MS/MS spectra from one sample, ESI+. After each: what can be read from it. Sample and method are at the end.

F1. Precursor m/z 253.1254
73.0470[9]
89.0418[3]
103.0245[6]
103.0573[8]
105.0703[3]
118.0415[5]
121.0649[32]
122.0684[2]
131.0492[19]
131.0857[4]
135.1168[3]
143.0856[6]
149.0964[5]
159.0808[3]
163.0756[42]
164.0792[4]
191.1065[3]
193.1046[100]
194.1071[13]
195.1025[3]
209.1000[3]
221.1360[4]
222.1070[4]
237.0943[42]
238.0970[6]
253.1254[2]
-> Tentative composition C14H21O2S+.
Chance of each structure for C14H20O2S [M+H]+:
- 0.20 (2-butylsulfanyl-1-phenylethyl) acetate, CCCCSCC(OC(C)=O)c1ccccc1
- 0.80 not listed
Peak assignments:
- 103.0573 C5H11S+
- 121.0649 C8H9O+
- 131.0492 C9H7O+
- 143.0856 C11H11+
- 149.0964 C10H13O+
- 163.0756 C10H11O2+
- 193.1046 C12H17S+
- 237.0943 C13H17O2S+
- 253.1254 C14H21O2S+ (precursor)

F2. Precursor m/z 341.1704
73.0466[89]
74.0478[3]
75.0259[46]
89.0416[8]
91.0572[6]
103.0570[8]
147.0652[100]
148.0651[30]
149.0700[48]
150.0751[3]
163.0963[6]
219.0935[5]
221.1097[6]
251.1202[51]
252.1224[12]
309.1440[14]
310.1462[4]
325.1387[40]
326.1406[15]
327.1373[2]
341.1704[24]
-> Likely magnesium adduct ion: MgC18H25N2O3+.

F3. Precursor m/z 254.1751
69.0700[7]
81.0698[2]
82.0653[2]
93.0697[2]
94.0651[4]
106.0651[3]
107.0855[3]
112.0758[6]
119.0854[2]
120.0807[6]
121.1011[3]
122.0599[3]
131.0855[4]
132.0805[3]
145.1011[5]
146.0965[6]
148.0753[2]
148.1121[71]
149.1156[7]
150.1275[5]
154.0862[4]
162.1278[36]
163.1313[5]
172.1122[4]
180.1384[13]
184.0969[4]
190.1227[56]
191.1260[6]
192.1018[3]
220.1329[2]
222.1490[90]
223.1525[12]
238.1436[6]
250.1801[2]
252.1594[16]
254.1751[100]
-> C14H24NO3+; most likely C14H23NO3 as [M+H]+. No structure assigned.
Chance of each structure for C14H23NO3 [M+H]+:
- 0.13 CCC=CCC1C(=NOC)CCC1CC(=O)OC
- 0.03 8,8-dimethoxy-1-prop-2-enyl-1-azaspiro[4.5]decan-2-one, C=CCN1C(=O)CCC12CCC(OC)(OC)CC2
- 0.84 not listed
Peak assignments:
- 69.0700 C5H9+
- 94.0651 C6H8N+
- 112.0758 C6H10NO+
- 120.0807 C8H10N+
- 131.0855 C10H11+
- 145.1011 C11H13+
- 148.1121 C10H14N+
- 150.1275 C10H16N+
- 154.0862 C8H12NO2+
- 162.1278 C11H16N+
- 172.1122 C12H14N+
- 180.1384 C11H18NO+
- 184.0969 C9H14NO3+
- 190.1227 C12H16NO+
- 222.1490 C13H20NO2+
- 238.1436 C13H20NO3+
- 254.1751 C14H24NO3+ (precursor)

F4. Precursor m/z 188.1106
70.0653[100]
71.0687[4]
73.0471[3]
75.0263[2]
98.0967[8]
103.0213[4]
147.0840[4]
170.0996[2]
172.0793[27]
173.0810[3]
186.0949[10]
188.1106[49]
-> C9H18NOS+; most likely C9H17NOS as [M+H]+. No structure assigned.
Chance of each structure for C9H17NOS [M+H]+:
- 0.30 Molinate, CCSC(=O)N1CCCCCC1
- 0.70 not listed
Peak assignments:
- 70.0653 C4H8N+
- 98.0967 C6H12N+
- 103.0213 C4H7OS+
- 172.0793 C8H14NOS+
- 188.1106 C9H18NOS+ (precursor)

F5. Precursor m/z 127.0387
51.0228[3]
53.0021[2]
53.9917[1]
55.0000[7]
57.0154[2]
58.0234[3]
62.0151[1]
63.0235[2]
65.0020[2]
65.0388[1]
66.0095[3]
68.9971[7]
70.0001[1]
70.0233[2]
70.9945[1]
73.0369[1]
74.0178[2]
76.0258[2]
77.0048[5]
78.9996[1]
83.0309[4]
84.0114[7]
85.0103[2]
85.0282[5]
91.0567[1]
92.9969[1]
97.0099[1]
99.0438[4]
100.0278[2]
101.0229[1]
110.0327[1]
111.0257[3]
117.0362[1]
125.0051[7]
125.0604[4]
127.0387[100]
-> Tentative composition C6H7O3+.

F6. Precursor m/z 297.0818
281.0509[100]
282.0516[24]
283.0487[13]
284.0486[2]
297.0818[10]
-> Likely siloxane background ion.

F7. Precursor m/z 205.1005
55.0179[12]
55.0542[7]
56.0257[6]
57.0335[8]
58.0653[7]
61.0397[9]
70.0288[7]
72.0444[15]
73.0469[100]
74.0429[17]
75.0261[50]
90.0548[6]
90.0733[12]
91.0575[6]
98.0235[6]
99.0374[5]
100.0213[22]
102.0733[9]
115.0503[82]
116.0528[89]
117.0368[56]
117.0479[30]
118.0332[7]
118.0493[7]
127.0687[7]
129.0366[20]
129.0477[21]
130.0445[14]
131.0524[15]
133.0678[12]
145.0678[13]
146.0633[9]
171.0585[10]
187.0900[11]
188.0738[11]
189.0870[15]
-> Tentative composition C8H17N2O2S+.
Peak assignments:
- 55.0179 C3H3O+
- 55.0542 C4H7+
- 57.0335 C3H5O+
- 58.0653 C3H8N+
- 70.0288 C3H4NO+
- 72.0444 C3H6NO+
- 75.0261 C3H7S+
- 90.0548 C3H8NO2+
- 91.0575 C4H11S+
- 98.0235 C4H4NO2+
- 100.0213 C4H6NS+
- 115.0503 C4H7N2O2+
- 116.0528 C5H10NS+
- 117.0368 C5H9OS+
- 117.0479 C4H9N2S+
- 118.0332 C4H8NOS+
- 129.0366 C6H9OS+
- 129.0477 C5H9N2S+
- 131.0524 C6H11OS+
- 133.0678 C6H13OS+
- 145.0678 C7H13OS+
- 146.0633 C6H12NOS+
- 171.0585 C7H11N2OS+
- 187.0900 C8H15N2OS+
- 188.0738 C8H14NO2S+

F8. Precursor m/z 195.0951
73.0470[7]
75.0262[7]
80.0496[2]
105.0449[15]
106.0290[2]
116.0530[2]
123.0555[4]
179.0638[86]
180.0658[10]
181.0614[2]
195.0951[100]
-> Tentative composition C10H15N2S+.
Peak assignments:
- 75.0262 C3H7S+
- 105.0449 C6H5N2+
- 179.0638 C9H11N2S+
- 195.0951 C10H15N2S+ (precursor)

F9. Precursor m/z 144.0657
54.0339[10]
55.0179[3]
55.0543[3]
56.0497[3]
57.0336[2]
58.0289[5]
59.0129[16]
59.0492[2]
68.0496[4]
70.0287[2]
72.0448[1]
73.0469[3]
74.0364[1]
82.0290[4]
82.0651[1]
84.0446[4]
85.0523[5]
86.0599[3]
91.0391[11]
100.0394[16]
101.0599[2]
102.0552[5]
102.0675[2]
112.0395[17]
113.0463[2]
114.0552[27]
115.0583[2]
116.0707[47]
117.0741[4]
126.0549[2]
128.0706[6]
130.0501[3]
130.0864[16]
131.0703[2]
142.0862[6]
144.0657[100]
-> Tentative composition C6H10NO3+. This spectrum alone may not be enough to confirm it.
Peak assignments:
- 54.0339 C3H4N+
- 55.0179 C3H3O+
- 55.0543 C4H7+
- 56.0497 C3H6N+
- 58.0289 C2H4NO+
- 59.0129 C2H3O2+
- 68.0496 C4H6N+
- 70.0287 C3H4NO+
- 82.0290 C4H4NO+
- 84.0446 C4H6NO+
- 86.0599 C4H8NO+
- 91.0391 C3H7O3+
- 100.0394 C4H6NO2+
- 102.0552 C4H8NO2+
- 112.0395 C5H6NO2+
- 114.0552 C5H8NO2+
- 116.0707 C5H10NO2+
- 126.0549 C6H8NO2+
- 130.0501 C5H8NO3+
- 144.0657 C6H10NO3+ (precursor)

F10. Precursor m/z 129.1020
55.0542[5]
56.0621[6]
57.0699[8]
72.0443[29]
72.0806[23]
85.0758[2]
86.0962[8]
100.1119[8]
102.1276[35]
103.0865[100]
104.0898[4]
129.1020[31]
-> Tentative composition C6H13N2O+.
Peak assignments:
- 55.0542 C4H7+
- 57.0699 C4H9+
- 72.0443 C3H6NO+
- 72.0806 C4H10N+
- 86.0962 C5H12N+
- 103.0865 C4H11N2O+
- 129.1020 C6H13N2O+ (precursor)

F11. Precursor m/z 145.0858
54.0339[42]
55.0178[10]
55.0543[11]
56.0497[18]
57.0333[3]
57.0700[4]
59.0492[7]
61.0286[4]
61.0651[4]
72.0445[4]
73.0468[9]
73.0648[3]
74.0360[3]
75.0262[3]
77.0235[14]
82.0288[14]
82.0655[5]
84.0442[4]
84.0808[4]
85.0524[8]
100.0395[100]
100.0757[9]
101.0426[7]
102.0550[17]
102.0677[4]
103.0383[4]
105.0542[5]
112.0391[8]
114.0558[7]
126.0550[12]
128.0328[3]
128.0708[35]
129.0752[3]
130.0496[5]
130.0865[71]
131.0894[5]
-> Tentative composition C7H13O3+. This spectrum alone may not be enough to confirm it. Some main peaks are unassigned, so the spectrum may be mixed.
